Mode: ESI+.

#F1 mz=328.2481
{81.0700, 16.10} C6H9+
{86.0964, 43.63} C5H12N+
{95.0856, 26.98} C7H11+
{109.1010, 17.32} C8H13+
{121.1010, 15.54} C9H13+
{132.1019, 34.59} C6H14NO2+ (loss of C12H20O2)
{199.0599, 20.75}
{209.1161, 16.38}
{255.1225, 24.04}
{265.1800, 47.46} C16H25O3+ (loss of C2H9NO)
{275.2004, 31.52} C18H27O2+ (loss of 2 H2O + NH3)
{279.1593, 19.52}
{293.2105, 100.00} C18H29O3+ (loss of H2O + NH3)
{311.1899, 59.72}
Ion C18H34NO4+, likely [M+H]+ of C18H33NO4; structure open. Likely class: Carboxylic acids and derivatives. Retention 9.8 min.

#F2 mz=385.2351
{81.0698, 11.73} C6H9+
{92.0526, 6.40}
{95.0855, 11.46} C7H11+
{107.0851, 6.69} C8H11+
{109.1012, 6.57} C8H13+
{135.1166, 6.66} C10H15+
{158.0554, 5.12}
{242.7933, 5.40}
{339.3452, 6.99}
{385.2341, 100.00} precursor
Tentative composition C22H34NaO4+. Retention 11.5 min.

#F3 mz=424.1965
{301.1430, 30.62} C18H21O4+ (loss of C3H9NO4)
{305.0813, 33.08}
{325.1803, 31.84}
{343.1542, 49.88} C20H23O5+ (loss of CH7NO3)
{343.1906, 50.05}
{361.1646, 77.25} C20H25O6+ (loss of CH5NO2)
{361.2026, 32.50}
{371.1476, 36.23}
{371.1857, 62.16}
{382.2382, 57.86}
{389.1584, 92.09} C21H25O7+ (loss of H2O + NH3)
{389.1970, 83.40}
{407.1645, 100.00}
{407.2104, 32.10}
Ion C21H30NO8+, likely [M+NH4]+ of C21H26O8; structure open. Retention 7.0 min.

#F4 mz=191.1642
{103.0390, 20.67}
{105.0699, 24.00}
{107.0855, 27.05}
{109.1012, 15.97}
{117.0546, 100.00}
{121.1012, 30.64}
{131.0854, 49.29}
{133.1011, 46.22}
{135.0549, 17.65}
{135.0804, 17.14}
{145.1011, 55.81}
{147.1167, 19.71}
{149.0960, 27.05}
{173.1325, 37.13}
Tentative composition C10H23O3+. This spectrum alone may not be enough to confirm it. Much of the strong signal is not assigned to this ion. Retention 6.9 min.

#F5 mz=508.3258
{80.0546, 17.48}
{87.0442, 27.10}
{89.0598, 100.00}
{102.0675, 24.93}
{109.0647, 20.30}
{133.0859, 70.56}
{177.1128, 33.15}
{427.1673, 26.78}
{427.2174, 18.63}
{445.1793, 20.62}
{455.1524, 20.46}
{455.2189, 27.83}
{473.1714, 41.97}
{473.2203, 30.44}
By mass alone: 133.0859 C6H13O3+, 109.0647 C7H9O+, 89.0598 C4H9O2+, 87.0442 C4H7O2+. Commonly read as 133.0859 (polyethylene glycol unit), 89.0598 (polyethylene glycol unit), though other structures fit. Retention 6.2 min.

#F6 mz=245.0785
{105.0697, 15.94} C8H9+ (loss of C4H5NaO4)
{143.0853, 15.15} C11H11+ (loss of CH3NaO4)
{145.1011, 11.25}
{157.1009, 16.11}
{171.1165, 13.01}
{185.0965, 12.04}
{185.1322, 13.88}
{199.1118, 12.47}
{199.1483, 11.30}
{203.0699, 12.13} C12H11O3+ (loss of H3NaO)
{203.1063, 20.30}
{227.1066, 21.79}
{227.1423, 16.66}
{245.0789, 100.00} precursor
Tentative composition C12H14NaO4+. Retention 9.0 min.

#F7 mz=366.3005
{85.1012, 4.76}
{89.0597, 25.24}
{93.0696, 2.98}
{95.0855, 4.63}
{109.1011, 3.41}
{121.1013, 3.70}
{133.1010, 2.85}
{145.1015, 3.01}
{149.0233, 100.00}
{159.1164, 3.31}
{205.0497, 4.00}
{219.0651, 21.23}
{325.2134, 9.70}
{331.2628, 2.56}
Tentative composition C22H40NO3+. Retention 10.7 min.

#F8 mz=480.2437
{83.0492, 100.00} C5H7O+
{87.0441, 45.90} C4H7O2+
{101.0597, 36.84} C5H9O2+
{121.1012, 24.15} C9H13+
{133.1013, 24.18} C10H13+
{155.0701, 75.49} C8H11O3+
{169.0861, 45.53} C9H13O3+
{173.0804, 30.86} C8H13O4+
{399.2206, 36.60}
{427.2095, 47.73}
{445.1730, 22.13}
{445.2288, 70.85}
{463.2371, 22.69}
{480.2426, 30.18} precursor
Ion C21H38NO11+, likely [M+NH4]+ of C21H34O11; structure open. Likely class: Carboxylic acids and derivatives. A better scan would help confirm this. Retention 7.9 min.

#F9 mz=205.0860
{81.0700, 9.34} C6H9+ (loss of C6H4O3)
{93.0700, 10.58} C7H9+ (loss of C5H4O3)
{95.0856, 14.83}
{107.0856, 16.15} C8H11+ (loss of C4H2O3)
{109.1012, 12.23}
{113.9636, 9.58}
{121.1010, 22.19} C9H13+ (loss of C3O3)
{123.1168, 44.46}
{135.0805, 13.79} C9H11O+ (loss of C3H2O2)
{135.1167, 28.15}
{145.1013, 13.59}
{149.0233, 100.00} C8H5O3+ (loss of C4H8)
{149.1326, 13.75}
{187.1478, 10.22}
Tentative composition C12H13O3+. Retention 10.6 min.

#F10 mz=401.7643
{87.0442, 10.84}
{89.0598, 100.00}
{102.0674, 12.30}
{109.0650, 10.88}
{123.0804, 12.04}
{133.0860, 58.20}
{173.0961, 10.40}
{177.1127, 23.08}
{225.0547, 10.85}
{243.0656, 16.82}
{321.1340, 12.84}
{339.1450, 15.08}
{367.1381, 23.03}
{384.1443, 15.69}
By mass alone: 133.0860 C6H13O3+, 123.0804 C8H11O+, 109.0650 C7H9O+, 89.0598 C4H9O2+, 87.0442 C4H7O2+. Commonly read as 133.0860 (polyethylene glycol unit), 89.0598 (polyethylene glycol unit), though other structures fit. Retention 5.1 min.

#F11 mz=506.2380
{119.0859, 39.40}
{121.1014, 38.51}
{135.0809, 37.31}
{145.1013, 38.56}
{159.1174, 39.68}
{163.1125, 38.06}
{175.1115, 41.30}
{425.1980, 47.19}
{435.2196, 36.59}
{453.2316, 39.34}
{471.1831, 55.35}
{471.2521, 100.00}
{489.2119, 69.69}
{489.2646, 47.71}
Neutral losses: NH3 to 489.2119. By mass alone: 145.1013 C11H13+, 135.0809 C9H11O+, 121.1014 C9H13+, 119.0859 C9H11+. Retention 7.7 min.

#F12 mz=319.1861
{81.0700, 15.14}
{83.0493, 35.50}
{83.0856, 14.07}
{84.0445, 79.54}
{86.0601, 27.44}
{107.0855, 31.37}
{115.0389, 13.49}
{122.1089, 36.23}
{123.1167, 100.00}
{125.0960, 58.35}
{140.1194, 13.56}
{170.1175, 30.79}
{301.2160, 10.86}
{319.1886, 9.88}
Candidate ion formulas, none certain: C14H27N2O6+ (score 0.88, explains 94%). The first would be C14H26N2O6 as [M+H]+. If C14H27N2O6+: fragments: 170.1175 C9H16NO2+, 125.0960 C8H13O+, 123.1167 C9H15+, 115.0389 C5H7O3+, 107.0855 C8H11+, 86.0601 C4H8NO+, 84.0445 C4H6NO+, 83.0856 C6H11+, 83.0493 C5H7O+, 81.0700 C6H9+. Retention 9.8 min.

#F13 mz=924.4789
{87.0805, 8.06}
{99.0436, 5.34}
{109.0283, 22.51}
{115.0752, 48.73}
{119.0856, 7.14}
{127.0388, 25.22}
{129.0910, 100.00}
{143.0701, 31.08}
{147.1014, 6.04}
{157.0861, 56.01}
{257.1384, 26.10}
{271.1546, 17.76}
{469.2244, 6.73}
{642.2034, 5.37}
By mass alone: 157.0861 C8H13O3+, 147.1014 C7H15O3+, 143.0701 C7H11O3+, 129.0910 C7H13O2+, 127.0388 C6H7O3+, 119.0856 C9H11+, 115.0752 C6H11O2+, 109.0283 C6H5O2+, 99.0436 C5H7O2+, 87.0805 C5H11O+. Retention 11.0 min.

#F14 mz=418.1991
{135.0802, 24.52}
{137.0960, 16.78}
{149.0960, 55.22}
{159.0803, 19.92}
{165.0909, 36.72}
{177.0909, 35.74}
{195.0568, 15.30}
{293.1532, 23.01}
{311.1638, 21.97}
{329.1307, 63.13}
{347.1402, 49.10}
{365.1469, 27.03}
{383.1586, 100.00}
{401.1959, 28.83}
By mass alone: 165.0909 C10H13O2+, 149.0960 C10H13O+, 137.0960 C9H13O+, 135.0802 C9H11O+. Retention 8.6 min.

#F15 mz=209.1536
{84.9598, 69.48}
{93.0699, 37.35} C7H9+ (loss of C6H12O2)
{95.0856, 26.83} C7H11+ (loss of C6H10O2)
{107.0855, 43.07} C8H11+ (loss of C5H10O2)
{109.0648, 26.98} C7H9O+ (loss of C6H12O)
{121.1012, 34.67} C9H13+ (loss of C4H8O2)
{131.0856, 27.95} C10H11+ (loss of C3H10O2)
{133.1011, 69.34} C10H13+ (loss of C3H8O2)
{149.0963, 29.39} C10H13O+ (loss of C3H8O)
{149.1324, 28.76} C11H17+ (loss of C2H4O2)
{163.1118, 28.74} C11H15O+ (loss of C2H6O)
{173.1325, 37.65} C13H17+ (loss of 2 H2O)
{191.1428, 34.06} C13H19O+ (loss of H2O)
{209.1533, 100.00} precursor
Composition C13H21O2+; not identified further. Retention 8.2 min.

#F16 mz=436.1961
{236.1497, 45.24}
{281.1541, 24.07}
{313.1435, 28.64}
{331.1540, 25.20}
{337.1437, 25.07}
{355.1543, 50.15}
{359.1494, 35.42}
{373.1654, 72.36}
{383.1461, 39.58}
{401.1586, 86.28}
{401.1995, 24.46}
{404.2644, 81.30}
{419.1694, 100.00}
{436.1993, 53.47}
Reads as metal adduct ion. Retention 5.8 min.

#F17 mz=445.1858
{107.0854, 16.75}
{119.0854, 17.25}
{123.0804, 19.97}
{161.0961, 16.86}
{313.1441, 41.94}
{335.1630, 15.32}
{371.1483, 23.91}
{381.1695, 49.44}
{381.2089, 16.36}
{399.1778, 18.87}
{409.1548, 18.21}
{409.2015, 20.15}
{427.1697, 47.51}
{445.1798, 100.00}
Neutral losses: CH2O2 + H2O to 381.1695, C5H8O4 to 313.1441. By mass alone: 123.0804 C8H11O+, 119.0854 C9H11+, 107.0854 C8H11+. Retention 6.8 min.

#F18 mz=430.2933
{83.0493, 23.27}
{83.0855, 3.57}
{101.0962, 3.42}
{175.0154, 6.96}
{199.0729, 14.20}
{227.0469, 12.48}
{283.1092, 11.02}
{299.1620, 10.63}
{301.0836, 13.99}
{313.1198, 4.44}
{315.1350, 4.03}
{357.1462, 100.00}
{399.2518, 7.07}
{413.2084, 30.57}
Tentative composition C19H45NO7P+. Much of the strong signal is not assigned to this ion. Retention 10.5 min.

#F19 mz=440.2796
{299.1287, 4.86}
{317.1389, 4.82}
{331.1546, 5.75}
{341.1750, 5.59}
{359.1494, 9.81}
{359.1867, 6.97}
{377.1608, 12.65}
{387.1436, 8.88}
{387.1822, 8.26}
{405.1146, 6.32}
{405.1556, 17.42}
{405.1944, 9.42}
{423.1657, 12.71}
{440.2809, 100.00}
No confident match or formula. Retention 5.8 min.

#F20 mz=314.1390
{121.0648, 31.60} C8H9O+ (loss of C10H11NO3)
{128.0706, 24.59} C6H10NO2+ (loss of C12H10O2)
{145.0284, 29.23} C9H5O2+ (loss of C9H15NO2)
{177.0546, 100.00} C10H9O3+ (loss of C8H11NO)
{187.1479, 8.14}
{233.1167, 7.84} C14H17O3+ (loss of C4H3NO)
{251.1271, 7.46}
{261.1134, 7.72}
{261.1483, 14.88}
{279.1226, 14.47}
{279.1588, 13.80}
{296.1297, 10.42}
{297.1332, 11.33}
{314.1392, 60.99} precursor
[M+H]+ of C18H19NO4; probably feruloyltyramine, COc1cc(C=CC(=O)NCCc2ccc(O)cc2)ccc1O or a near isomer. Retention 5.9 min.
Chance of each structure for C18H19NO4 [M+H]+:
- COc1ccc(C=CC(=O)NCCc2ccc(O)cc2)cc1O (20%)
- feruloyltyramine, COc1cc(C=CC(=O)NCCc2ccc(O)cc2)ccc1O (8%)
- none of these (72%)

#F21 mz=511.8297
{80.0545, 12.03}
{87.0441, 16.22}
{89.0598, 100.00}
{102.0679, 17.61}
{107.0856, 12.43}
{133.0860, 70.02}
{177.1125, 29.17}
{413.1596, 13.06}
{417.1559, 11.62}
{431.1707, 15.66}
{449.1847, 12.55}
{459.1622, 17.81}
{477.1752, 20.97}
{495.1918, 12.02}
By mass alone: 133.0860 C6H13O3+, 107.0856 C8H11+, 89.0598 C4H9O2+, 87.0441 C4H7O2+. Commonly read as 133.0860 (polyethylene glycol unit), 89.0598 (polyethylene glycol unit), though other structures fit. Retention 5.6 min.

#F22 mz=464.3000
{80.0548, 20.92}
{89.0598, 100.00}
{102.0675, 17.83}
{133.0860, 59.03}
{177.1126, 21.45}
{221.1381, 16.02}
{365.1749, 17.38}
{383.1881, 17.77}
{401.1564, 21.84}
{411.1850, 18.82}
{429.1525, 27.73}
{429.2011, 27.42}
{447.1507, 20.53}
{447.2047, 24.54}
By mass alone: 133.0860 C6H13O3+, 89.0598 C4H9O2+. Commonly read as 133.0860 (polyethylene glycol unit), 89.0598 (polyethylene glycol unit), though other structures fit. Candidate ion formulas, none certain: C26H42NO6+ (score 0.19, explains 41%). Retention 6.1 min.

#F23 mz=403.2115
{107.0855, 29.76} C8H11+
{119.0856, 28.25} C9H11+
{123.0805, 27.17} C8H11O+
{133.1014, 29.09} C10H13+
{135.0806, 28.08} C9H11O+
{173.0965, 30.32} C12H13O+
{339.1589, 31.50} C21H23O4+ (loss of C2H8O2)
{339.1963, 46.63} C22H27O3+ (loss of CH2O2 + H2O)
{357.1723, 30.20}
{357.2065, 31.50} C22H29O4+ (loss of CH2O2)
{367.1905, 27.05} C23H27O4+ (loss of 2 H2O)
{385.1584, 59.19}
{385.2065, 70.64}
{403.2137, 100.00} precursor
Composition C23H31O6+; not identified further. Retention 7.3 min.

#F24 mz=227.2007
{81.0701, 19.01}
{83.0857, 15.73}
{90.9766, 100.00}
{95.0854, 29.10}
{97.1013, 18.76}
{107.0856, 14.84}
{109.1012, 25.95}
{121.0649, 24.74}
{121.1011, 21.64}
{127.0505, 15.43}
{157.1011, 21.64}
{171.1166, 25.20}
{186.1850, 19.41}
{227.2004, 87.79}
Tentative composition C14H27O2+. Retention 10.7 min.

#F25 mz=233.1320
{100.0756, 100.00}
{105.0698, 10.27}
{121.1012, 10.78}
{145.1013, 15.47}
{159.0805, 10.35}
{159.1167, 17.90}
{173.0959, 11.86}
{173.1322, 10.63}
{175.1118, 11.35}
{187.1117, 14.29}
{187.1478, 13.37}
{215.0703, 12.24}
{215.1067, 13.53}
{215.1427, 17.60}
Tentative composition C18H17+. This spectrum alone may not be enough to confirm it. Much of the strong signal is not assigned to this ion. Retention 7.3 min.

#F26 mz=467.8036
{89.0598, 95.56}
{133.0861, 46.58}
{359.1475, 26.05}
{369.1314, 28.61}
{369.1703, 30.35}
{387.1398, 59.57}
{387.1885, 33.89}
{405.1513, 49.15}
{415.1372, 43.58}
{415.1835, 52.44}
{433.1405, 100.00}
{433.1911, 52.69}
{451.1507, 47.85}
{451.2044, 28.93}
By mass alone: 133.0861 C6H13O3+, 89.0598 C4H9O2+. Commonly read as 133.0861 (polyethylene glycol unit), 89.0598 (polyethylene glycol unit), though other structures fit. Retention 5.4 min.

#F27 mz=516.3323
{93.0699, 14.61} C7H9+
{95.0854, 17.08} C7H11+
{107.0857, 15.86} C8H11+
{109.1014, 19.21} C8H13+
{119.0854, 19.79} C9H11+
{121.1011, 17.02} C9H13+
{133.1010, 13.89} C10H13+
{145.1009, 13.75} C11H13+
{147.1171, 15.65} C11H15+
{175.1481, 15.26} C13H19+
{435.2938, 35.28}
{463.2849, 14.84} C30H39O4+ (loss of 2 H2O + NH3)
{481.3008, 100.00}
{499.3028, 18.87}
Ion C30H46NO6+, likely [M+NH4]+ of C30H42O6; structure open. Retention 10.0 min.

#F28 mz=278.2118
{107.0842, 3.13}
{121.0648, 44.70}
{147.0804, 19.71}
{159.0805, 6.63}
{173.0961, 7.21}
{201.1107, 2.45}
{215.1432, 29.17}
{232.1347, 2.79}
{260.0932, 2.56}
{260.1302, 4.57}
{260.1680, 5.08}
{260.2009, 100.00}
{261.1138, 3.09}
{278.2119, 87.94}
Neutral losses: H2O to 260.2009. Candidate ion formulas, none certain: C17H28NO2+ (score 0.93, explains 49%). The first would be C17H27NO2 as [M+H]+. If C17H28NO2+: main product ions: 260.2009 C17H26NO+, 215.1432 C15H19O+, 147.0804 C10H11O+, 121.0648 C8H9O+. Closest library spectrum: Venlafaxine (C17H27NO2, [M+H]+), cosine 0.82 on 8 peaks; too weak to name it. Retention 5.6 min.

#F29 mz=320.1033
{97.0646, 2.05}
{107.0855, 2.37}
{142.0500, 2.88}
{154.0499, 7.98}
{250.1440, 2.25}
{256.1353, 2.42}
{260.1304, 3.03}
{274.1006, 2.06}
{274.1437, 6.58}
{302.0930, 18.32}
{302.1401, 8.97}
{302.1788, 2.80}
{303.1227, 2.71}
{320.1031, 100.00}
Neutral losses: H2O to 302.0930. By mass alone: 154.0499 C7H8NO3+, 142.0500 C6H8NO3+, 107.0855 C8H11+, 97.0646 C6H9O+. Retention 5.8 min.

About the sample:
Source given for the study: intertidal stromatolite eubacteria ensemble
Instrument: Q Exactive
Preparation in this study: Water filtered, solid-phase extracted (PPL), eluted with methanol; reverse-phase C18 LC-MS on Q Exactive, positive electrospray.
Material: pool water (dissolved organic matter)
Site: S4
Method: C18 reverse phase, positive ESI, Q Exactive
Setting: stromatolite barrage pool
Extract: methanol (100%)
Title: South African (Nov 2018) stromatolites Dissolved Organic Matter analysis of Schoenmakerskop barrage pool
